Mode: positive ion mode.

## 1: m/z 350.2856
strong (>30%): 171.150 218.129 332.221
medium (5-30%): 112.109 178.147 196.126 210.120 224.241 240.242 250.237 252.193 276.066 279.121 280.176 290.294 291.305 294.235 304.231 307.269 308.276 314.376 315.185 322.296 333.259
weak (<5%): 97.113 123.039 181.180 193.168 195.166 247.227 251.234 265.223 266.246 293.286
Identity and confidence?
Neutral losses: NH3 to 333.259. tR 14.3 min.

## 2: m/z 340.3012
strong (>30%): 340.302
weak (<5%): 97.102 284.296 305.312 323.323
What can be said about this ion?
Ion formula probably C24H38N+. This scan alone may not settle the call. tR 14.3 min.

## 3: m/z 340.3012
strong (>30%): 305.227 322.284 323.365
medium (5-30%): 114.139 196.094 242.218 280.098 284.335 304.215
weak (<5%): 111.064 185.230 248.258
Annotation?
Ion formula probably C24H38N+. This scan alone may not settle the call. Much of the strong signal is not assigned to this ion. tR 14.3 min.

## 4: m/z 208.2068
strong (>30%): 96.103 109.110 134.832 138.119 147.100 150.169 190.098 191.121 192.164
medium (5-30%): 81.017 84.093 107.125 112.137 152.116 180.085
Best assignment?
Ion formula probably C14H26N+. This scan alone may not settle the call. Much of the strong signal is not assigned to this ion. tR 14.3 min.

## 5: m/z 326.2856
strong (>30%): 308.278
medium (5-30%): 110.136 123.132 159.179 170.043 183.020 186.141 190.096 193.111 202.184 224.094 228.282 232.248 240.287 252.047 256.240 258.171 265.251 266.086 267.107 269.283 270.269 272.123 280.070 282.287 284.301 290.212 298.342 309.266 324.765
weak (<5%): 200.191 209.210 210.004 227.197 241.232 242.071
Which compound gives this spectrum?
Ion formula probably C23H36N+. This scan alone may not settle the call. Much of the strong signal is not assigned to this ion. tR 14.4 min.

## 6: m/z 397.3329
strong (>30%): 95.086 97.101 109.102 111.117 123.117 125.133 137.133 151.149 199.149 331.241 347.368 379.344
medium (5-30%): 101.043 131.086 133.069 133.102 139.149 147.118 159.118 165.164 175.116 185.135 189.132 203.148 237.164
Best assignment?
Ion formula probably C24H45O4+. (p = 0.61). tR 14.4 min.
Assigned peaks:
  m/z 95.086 C7H11+
  m/z 97.101 C7H13+
  m/z 109.102 C8H13+
  m/z 111.117 C8H15+
  m/z 123.117 C9H15+
  m/z 125.133 C9H17+
  m/z 131.086 C10H11+
  m/z 133.102 C10H13+
  m/z 137.133 C10H17+
  m/z 139.149 C10H19+
  m/z 147.118 C11H15+
  m/z 151.149 C11H19+
  m/z 159.118 C12H15+
  m/z 165.164 C12H21+
  m/z 199.149 C15H19+

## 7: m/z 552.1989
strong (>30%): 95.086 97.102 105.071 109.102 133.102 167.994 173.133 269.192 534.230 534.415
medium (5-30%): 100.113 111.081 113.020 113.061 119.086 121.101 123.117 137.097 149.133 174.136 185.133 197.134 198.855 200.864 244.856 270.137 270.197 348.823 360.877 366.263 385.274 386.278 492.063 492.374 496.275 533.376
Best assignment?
Fragments with one fitting formula: 173.133 C13H17+, 149.133 C11H17+, 137.097 C9H13O+, 133.102 C10H13+, 123.117 C9H15+, 121.101 C9H13+, 119.086 C9H11+, 113.061 C6H9O2+, 111.081 C7H11O+, 109.102 C8H13+, 105.071 C8H9+, 100.113 C6H14N+, 97.102 C7H13+, 95.086 C7H11+. tR 14.4 min.

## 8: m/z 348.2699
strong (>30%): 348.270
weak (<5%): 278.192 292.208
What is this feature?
Ion formula C25H34N+; adduct and structure open. This scan alone may not settle the call. (p = 0.97). tR 14.4 min.
Assigned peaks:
  m/z 278.192 C20H24N+ (C5H10 lost)
  m/z 292.208 C21H26N+ (C4H8 lost)
  m/z 348.270 C25H34N+ precursor

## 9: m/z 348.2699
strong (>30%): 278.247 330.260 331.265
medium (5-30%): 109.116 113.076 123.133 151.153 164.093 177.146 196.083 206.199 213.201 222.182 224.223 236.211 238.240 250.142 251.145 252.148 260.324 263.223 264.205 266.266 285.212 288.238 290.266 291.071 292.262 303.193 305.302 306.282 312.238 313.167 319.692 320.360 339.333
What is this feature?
Ion formula C25H34N+; adduct and structure open. This scan alone may not settle the call. Much of the strong signal is not assigned to this ion. tR 14.4 min.

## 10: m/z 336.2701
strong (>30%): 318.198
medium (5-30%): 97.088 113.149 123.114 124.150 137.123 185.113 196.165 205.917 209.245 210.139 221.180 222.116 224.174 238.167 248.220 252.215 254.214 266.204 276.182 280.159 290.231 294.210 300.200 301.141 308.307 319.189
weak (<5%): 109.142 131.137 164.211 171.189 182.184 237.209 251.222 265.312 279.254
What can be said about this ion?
Ion formula probably C24H34N+. This scan alone may not settle the call. Much of the strong signal is not assigned to this ion. tR 14.4 min.

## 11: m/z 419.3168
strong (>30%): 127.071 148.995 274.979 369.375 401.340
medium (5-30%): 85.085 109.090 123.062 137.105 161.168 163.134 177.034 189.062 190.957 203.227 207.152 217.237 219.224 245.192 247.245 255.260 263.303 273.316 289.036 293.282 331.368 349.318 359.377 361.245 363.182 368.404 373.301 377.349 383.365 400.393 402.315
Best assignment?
Ion formula probably C26H43O4+. Much of the strong signal is not assigned to this ion. tR 14.5 min.

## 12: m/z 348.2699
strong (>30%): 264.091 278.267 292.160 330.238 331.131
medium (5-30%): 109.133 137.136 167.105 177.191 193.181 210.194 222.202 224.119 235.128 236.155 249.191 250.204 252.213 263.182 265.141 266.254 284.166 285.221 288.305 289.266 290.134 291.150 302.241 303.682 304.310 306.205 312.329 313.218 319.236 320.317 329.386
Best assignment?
Ion formula C25H34N+; adduct and structure open. This scan alone may not settle the call. Much of the strong signal is not assigned to this ion. tR 14.6 min.

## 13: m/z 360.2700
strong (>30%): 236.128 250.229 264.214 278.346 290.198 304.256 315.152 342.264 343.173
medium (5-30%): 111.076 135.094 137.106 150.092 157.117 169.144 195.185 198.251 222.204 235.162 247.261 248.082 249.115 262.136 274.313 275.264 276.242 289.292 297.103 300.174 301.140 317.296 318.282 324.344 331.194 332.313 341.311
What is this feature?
Ion formula C26H34N+; adduct and structure open. This scan alone may not settle the call. Much of the strong signal is not assigned to this ion. tR 14.6 min.

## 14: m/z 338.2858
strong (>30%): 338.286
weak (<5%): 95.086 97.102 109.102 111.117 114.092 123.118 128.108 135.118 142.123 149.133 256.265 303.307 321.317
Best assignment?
Fragments with one fitting formula: 149.133 C11H17+, 135.118 C10H15+, 128.108 C7H14NO+, 123.118 C9H15+, 114.092 C6H12NO+, 111.117 C8H15+, 109.102 C8H13+, 97.102 C7H13+, 95.086 C7H11+. tR 14.6 min.

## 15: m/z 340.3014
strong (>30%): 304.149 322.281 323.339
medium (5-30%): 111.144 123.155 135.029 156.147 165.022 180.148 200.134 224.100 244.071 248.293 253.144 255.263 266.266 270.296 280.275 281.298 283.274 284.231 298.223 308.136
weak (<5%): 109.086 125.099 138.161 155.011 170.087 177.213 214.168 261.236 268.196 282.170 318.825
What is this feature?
Ion formula probably C24H38N+. This scan alone may not settle the call. Much of the strong signal is not assigned to this ion. tR 14.6 min.

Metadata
Organism or sample type: Homo sapiens
Mass spectrometer: LTQ Orbitrap Velos
Preparation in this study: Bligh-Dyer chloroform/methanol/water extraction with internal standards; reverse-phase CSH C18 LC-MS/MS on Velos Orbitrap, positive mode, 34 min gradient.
Strain: HEK293T-ACE2
Time: 24 h
Material: cells
Treatment: SARS-CoV-2 infection (USA-WA1/2020)
Title: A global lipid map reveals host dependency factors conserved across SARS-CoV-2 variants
